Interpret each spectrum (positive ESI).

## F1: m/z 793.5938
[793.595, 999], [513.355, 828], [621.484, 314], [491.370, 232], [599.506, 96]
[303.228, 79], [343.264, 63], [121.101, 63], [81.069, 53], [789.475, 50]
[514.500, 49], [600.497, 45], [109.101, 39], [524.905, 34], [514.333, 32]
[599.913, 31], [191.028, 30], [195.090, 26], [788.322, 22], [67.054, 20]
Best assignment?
C48H82NaO7+; most likely C48H82O7 as [M+Na]+. No structure assigned. A better scan would help confirm this. Retention time: 17.6 min.
Peaks: 81.069: C6H9+; 109.101: C8H13+; 121.101: C9H13+; 303.228: C18H32NaO2+; 793.595: C48H82NaO7+ precursor

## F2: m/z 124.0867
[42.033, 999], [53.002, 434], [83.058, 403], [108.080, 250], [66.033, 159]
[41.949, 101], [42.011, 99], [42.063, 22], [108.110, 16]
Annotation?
The ion is C6H10N3+. A better scan would help confirm this. Some main peaks are unassigned, so the spectrum may be mixed. Retention time: 17.5 min.

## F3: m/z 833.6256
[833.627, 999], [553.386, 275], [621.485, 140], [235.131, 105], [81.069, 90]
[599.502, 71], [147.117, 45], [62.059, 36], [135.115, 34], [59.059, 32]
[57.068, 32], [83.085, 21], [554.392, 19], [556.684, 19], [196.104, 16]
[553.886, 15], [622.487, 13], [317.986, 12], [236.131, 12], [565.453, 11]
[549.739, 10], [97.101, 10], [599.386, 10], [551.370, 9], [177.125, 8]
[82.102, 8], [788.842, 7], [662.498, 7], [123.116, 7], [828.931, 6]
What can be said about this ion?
Ion formula probably C51H86NaO7+. Retention time: 17.7 min.
Peaks: 81.069: C6H9+; 83.085: C6H11+; 147.117: C11H15+; 235.131: C14H19O3+; 599.502: C39H67O4+; 833.627: C51H86NaO7+ precursor
Ranked candidates for C51H86O7 [M+Na]+: 25% CCC=CCC1C(O)CCC1CC(=O)OCC(COC(=O)CCCCCCCC=CCC=CCCCCC)OC(=O)CCCCCCCC=CCC=CCCCCC; 9% CCC=CCC1C(O)CCC1CC(=O)OC(COC(=O)CCCCCCCC=CCC=CCCCCC)COC(=O)CCCCCCCC=CCC=CCCCCC; 66% other

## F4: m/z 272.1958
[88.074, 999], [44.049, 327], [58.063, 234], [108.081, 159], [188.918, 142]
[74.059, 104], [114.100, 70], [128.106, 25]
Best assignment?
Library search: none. No formula scored well. Fragments with one fitting formula: 108.081 C7H10N+, 44.049 C2H6N+. Retention time: 17.5 min.

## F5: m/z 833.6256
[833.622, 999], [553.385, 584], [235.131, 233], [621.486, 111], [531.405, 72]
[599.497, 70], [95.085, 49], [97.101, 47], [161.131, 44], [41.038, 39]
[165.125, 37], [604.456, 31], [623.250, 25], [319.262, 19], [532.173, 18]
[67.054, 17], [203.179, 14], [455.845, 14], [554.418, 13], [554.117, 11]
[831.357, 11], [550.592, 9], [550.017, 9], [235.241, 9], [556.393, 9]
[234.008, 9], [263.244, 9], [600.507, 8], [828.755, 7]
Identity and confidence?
Ion formula probably C51H86NaO7+. Retention time: 17.6 min.
Peaks: 41.038: C3H5+; 95.085: C7H11+; 97.101: C7H13+; 165.125: C9H18NaO+; 235.131: C12H20NaO3+; 531.405: C33H55O5+; 599.497: C37H68NaO4+; 833.622: C51H86NaO7+ precursor
Ranked candidates for C51H86O7 [M+Na]+: 25% CCC=CCC1C(O)CCC1CC(=O)OCC(COC(=O)CCCCCCCC=CCC=CCCCCC)OC(=O)CCCCCCCC=CCC=CCCCCC; 9% CCC=CCC1C(O)CCC1CC(=O)OC(COC(=O)CCCCCCCC=CCC=CCCCCC)COC(=O)CCCCCCCC=CCC=CCCCCC; 66% other

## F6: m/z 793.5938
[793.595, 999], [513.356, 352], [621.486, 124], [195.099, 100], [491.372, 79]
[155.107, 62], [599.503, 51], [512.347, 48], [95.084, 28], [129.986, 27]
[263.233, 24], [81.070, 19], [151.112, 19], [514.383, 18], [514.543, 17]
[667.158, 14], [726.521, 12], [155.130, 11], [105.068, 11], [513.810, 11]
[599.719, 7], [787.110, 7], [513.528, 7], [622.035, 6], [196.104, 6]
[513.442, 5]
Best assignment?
C48H82NaO7+; most likely C48H82O7 as [M+Na]+. No structure assigned. Retention time: 17.7 min.
Peaks: 81.070: C6H9+; 95.084: C7H11+; 151.112: C10H15O+; 155.107: C9H15O2+; 195.099: C9H16NaO3+; 263.233: C16H32NaO+; 491.372: C30H51O5+; 513.356: C32H49O5+; 599.503: C39H67O4+; 793.595: C48H82NaO7+ precursor

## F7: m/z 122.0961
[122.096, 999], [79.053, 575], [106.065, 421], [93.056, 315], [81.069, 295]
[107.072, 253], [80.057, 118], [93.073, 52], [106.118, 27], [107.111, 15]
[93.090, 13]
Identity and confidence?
The ion is C8H12N+. Class: Pyridines and derivatives. A better scan would help confirm this. Retention time: 17.6 min.
Peaks: 79.053: C6H7+ loss of C2H5N; 81.069: C6H9+ loss of C2H3N; 106.065: C7H8N+ loss of CH4; 107.072: C7H9N+•; 122.096: C8H12N+ precursor

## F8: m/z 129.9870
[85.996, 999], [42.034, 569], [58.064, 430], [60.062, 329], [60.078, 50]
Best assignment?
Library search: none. No formula scored well. Precursor loses CO2 to 85.996. Retention time: 17.4 min.

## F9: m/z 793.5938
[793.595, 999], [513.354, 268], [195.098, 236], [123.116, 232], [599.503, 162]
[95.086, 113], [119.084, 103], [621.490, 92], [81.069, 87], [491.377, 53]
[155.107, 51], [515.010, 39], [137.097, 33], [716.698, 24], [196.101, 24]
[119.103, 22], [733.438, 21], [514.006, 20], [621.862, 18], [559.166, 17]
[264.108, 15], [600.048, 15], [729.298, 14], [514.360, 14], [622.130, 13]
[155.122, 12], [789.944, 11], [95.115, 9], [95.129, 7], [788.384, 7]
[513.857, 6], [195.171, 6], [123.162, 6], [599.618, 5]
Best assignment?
C48H82NaO7+; most likely C48H82O7 as [M+Na]+. No structure assigned. A better scan would help confirm this. Retention time: 17.7 min.
Peaks: 81.069: C6H9+; 95.086: C7H11+; 123.116: C9H15+; 155.107: C9H15O2+; 195.098: C9H16NaO3+; 599.503: C39H67O4+; 793.595: C48H82NaO7+ precursor

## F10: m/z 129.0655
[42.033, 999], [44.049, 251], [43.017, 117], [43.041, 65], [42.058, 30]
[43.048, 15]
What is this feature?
Ion formula probably C5H9N2O2+. Retention time: 17.5 min.
Peaks: 42.033: C2H4N+ loss of C3H5NO2; 43.017: C2H3O+ loss of C3H6N2O; 44.049: C2H6N+ loss of C3H3NO2
Ranked candidates: 9% CC(=O)NCC(N)C(=O)O as [M+H-H2O]+; 4% N-(2-oxoazetidin-3-yl)acetamide, CC(=O)NC1CNC1=O as [M+H]+; 87% other

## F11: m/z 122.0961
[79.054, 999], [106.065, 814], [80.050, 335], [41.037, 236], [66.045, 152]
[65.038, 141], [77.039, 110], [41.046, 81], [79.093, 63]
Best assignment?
C8H12N+; most likely C8H11N as [M+H]+. No structure assigned. Class: Pyridines and derivatives. A better scan would help confirm this. Retention time: 17.5 min.
Peaks: 65.038: C5H5+ loss of C3H7N; 77.039: C6H5+ loss of C2H7N; 79.054: C6H7+ loss of C2H5N; 80.050: C5H6N+ loss of C3H6; 106.065: C7H8N+ loss of CH4
Ranked candidates for C8H11N [M+H]+: 26% 2,4,6-Trimethylpyridine, Cc1cc(C)nc(C)c1; 6% 2,3,6-trimethylpyridine, Cc1ccc(C)c(C)n1; 4% 2,3,5-Trimethylpyridine, Cc1cnc(C)c(C)c1; 64% other

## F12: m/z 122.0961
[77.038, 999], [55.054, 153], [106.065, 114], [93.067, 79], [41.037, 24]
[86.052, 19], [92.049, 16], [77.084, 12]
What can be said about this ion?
C8H12N+; most likely C8H11N as [M+H]+. No structure assigned. Class: Pyridines and derivatives. A better scan would help confirm this. Retention time: 17.5 min.
Peaks: 55.054: C4H7+ loss of C4H5N; 77.038: C6H5+ loss of C2H7N; 106.065: C7H8N+ loss of CH4
Ranked candidates for C8H11N [M+H]+: 26% 2,4,6-Trimethylpyridine, Cc1cc(C)nc(C)c1; 6% 2,3,6-trimethylpyridine, Cc1ccc(C)c(C)n1; 4% 2,3,5-Trimethylpyridine, Cc1cnc(C)c(C)c1; 64% other

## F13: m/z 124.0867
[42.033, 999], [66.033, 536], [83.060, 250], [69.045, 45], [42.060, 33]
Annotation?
C6H10N3+; most likely C6H9N3 as [M+H]+. No structure assigned. A better scan would help confirm this. Retention time: 17.6 min.
Peaks: 42.033: C2H4N+ loss of C4H6N2; 66.033: C4H4N+ loss of C2H6N2; 69.045: C3H5N2+ loss of C3H5N; 83.060: C4H7N2+ loss of C2H3N
Ranked candidates for C6H9N3 [M+H]+: 14% 2,4,6-trimethyl-1,3,5-triazine, Cc1nc(C)nc(C)n1; 8% Cyanomethine, Cc1cc(N)nc(C)n1; 3% 2,5-dimethylpyrimidin-4-amine, Cc1ncc(C)c(N)n1; 75% other

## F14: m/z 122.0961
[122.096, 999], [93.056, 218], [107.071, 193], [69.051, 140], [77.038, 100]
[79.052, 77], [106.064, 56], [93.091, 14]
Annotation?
The ion is C8H12N+. A better scan would help confirm this. Retention time: 17.5 min.

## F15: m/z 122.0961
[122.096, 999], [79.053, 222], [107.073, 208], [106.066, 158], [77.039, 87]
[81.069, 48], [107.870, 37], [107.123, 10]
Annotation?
C8H12N+; most likely C8H11N as [M+H]+. No structure assigned. Class: Pyridines and derivatives. A better scan would help confirm this. Retention time: 17.5 min.
Peaks: 77.039: C6H5+ loss of C2H7N; 106.066: C7H8N+ loss of CH4; 107.073: C7H9N+•; 122.096: C8H12N+ precursor
Ranked candidates for C8H11N [M+H]+: 32% 2,4,6-Trimethylpyridine, Cc1cc(C)nc(C)c1; 5% 2,3,6-trimethylpyridine, Cc1ccc(C)c(C)n1; 63% other

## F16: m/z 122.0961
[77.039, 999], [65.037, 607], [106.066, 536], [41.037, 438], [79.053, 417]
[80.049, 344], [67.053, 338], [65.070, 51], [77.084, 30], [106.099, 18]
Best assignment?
The ion is C8H12N+. A better scan would help confirm this. Retention time: 17.6 min.

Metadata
Organism: Aspergillus section Flavi
Instrument: Agilent Quadrupole Time-of-Flight LC/MS
Sample metadata: time: 7 days; material: agar culture plugs; medium: Czapek yeast agar (CYA); extract: isopropanol:ethyl acetate (1:3) with 1% formic acid
Study: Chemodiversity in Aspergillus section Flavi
